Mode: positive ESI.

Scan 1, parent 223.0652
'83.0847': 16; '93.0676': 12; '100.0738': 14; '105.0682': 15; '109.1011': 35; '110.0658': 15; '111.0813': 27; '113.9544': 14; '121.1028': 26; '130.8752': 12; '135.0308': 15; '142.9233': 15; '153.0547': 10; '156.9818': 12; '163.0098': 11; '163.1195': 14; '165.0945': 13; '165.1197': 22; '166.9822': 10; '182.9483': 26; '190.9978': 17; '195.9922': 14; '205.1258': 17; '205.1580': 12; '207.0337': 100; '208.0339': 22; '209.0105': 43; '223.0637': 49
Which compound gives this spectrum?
Low-mass fragments fit 111.0813 C7H11O+. RT = 554 s

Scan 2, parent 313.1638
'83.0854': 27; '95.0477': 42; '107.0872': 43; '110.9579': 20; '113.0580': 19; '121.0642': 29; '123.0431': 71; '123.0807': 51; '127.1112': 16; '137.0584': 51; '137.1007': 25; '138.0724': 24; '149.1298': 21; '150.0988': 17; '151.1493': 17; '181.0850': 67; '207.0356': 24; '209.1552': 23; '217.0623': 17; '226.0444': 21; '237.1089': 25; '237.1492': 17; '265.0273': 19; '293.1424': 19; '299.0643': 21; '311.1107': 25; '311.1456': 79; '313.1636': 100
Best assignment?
Best ion formula, uncertain: C14H26NaO6+. The call may need more than this one scan. RT = 555 s

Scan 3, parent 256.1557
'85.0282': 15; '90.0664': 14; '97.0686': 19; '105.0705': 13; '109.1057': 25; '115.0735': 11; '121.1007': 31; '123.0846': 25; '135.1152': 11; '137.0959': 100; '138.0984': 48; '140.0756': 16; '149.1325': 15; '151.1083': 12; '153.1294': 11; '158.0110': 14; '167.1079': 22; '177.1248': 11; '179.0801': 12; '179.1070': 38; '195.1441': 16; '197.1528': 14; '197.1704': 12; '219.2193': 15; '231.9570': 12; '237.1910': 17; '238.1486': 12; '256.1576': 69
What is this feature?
Low-mass fragments fit 167.1079 C10H15O2+, 149.1325 C11H17+, 121.1007 C9H13+, 105.0705 C8H9+, 85.0282 C4H5O2+. RT = 555 s

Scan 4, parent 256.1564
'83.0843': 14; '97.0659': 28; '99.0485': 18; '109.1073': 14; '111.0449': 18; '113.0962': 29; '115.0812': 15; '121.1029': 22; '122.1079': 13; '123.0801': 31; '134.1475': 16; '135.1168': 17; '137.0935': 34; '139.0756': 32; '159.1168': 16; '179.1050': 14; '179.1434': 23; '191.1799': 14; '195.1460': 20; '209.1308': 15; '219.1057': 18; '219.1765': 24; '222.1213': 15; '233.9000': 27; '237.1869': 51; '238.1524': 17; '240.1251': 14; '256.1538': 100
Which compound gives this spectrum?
Best ion formula, uncertain: C13H22NO4+. This scan alone may not settle the call. RT = 555 s

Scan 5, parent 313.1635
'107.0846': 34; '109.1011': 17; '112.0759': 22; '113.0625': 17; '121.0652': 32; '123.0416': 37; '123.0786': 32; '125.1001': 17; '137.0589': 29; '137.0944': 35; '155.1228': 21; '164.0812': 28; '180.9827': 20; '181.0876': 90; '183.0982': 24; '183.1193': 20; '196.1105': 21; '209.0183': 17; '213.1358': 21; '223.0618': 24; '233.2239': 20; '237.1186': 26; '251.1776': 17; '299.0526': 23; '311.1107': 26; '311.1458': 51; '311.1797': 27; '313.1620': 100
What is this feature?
Best ion formula, uncertain: C14H26NaO6+. The call may need more than this one scan. RT = 555 s

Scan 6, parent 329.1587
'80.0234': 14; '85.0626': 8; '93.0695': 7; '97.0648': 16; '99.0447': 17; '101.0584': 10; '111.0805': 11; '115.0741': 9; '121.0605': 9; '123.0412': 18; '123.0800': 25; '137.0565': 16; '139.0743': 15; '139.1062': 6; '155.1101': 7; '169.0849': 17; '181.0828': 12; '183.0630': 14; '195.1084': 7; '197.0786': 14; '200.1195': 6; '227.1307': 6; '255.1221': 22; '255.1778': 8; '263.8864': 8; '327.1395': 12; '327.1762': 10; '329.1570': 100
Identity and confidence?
Best ion formula, uncertain: C14H26NaO7+. Another ion of the same compound would help confirm this. RT = 557 s

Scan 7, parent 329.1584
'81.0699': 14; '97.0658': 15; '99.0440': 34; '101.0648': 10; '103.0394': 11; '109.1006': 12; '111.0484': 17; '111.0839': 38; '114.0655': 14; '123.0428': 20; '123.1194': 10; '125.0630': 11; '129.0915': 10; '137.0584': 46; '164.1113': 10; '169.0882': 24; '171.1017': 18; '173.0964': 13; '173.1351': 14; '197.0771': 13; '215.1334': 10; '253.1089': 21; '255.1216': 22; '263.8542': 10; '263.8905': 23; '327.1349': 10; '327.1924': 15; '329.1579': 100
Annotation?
Best ion formula, uncertain: C14H26NaO7+. Another ion of the same compound would help confirm this. RT = 558 s

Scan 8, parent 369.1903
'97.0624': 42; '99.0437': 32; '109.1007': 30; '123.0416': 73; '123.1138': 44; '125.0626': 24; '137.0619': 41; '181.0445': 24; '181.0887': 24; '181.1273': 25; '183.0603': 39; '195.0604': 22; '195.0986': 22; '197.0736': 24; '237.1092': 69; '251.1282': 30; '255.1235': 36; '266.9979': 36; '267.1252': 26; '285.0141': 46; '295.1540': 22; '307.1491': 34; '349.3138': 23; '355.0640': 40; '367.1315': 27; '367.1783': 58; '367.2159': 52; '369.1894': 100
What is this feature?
Best ion formula, uncertain: C19H29O7+. This scan alone may not settle the call. Much of the strong signal is not assigned to this ion. RT = 559 s

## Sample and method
Sample origin: Eggerthella lenta
Acquired on: maXis
Preparation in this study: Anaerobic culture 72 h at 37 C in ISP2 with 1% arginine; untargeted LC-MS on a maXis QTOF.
Sample: medium: ISP2 with 1% arginine; time: 72 h; setting: anaerobic, 37 C; strain: 326I6NA; method: maXis
Project: UCSF E lenta cultures of 30 isolates
Keywords: culture
